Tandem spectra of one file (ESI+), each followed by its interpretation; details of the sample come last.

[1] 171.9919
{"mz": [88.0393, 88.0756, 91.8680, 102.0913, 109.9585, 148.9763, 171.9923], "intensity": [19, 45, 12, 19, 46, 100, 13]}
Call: Reads as inorganic or metal-containing ion. This scan alone may not settle the call. Estimated probability 0.78. Elutes at 900 s.

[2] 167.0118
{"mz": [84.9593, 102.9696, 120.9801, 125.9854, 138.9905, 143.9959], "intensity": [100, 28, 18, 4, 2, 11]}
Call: Reads as inorganic or metal-containing ion. Estimated probability 0.80. Elutes at 898 s.

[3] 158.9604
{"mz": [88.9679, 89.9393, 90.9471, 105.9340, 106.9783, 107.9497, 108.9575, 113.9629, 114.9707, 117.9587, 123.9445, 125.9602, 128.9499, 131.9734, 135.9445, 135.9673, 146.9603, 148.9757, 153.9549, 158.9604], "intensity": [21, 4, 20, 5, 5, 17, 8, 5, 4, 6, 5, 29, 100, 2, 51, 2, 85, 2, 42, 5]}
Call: Reads as inorganic or metal-containing ion. Estimated probability 0.80. Elutes at 898 s.

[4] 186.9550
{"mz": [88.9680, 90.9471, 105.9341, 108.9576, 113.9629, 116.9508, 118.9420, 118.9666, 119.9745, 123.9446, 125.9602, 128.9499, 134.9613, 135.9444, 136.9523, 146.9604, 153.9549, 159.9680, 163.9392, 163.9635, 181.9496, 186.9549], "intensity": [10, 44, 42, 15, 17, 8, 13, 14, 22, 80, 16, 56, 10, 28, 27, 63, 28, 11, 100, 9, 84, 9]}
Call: Reads as inorganic or metal-containing ion. Estimated probability 0.80. Elutes at 899 s.

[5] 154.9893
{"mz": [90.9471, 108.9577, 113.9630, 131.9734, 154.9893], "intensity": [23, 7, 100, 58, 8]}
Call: Reads as inorganic or metal-containing ion. Estimated probability 0.80. Elutes at 897 s.

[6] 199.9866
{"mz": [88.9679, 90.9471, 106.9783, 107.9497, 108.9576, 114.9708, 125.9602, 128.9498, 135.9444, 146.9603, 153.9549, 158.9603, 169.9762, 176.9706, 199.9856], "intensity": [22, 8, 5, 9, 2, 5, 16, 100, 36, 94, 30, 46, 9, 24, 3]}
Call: Reads as inorganic or metal-containing ion. Estimated probability 0.80. Elutes at 897 s.

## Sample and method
Instrument: Q Exactive
Study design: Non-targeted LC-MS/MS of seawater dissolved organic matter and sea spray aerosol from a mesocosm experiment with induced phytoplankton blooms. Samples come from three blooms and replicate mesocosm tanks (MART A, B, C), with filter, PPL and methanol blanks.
Run type: blank
Title: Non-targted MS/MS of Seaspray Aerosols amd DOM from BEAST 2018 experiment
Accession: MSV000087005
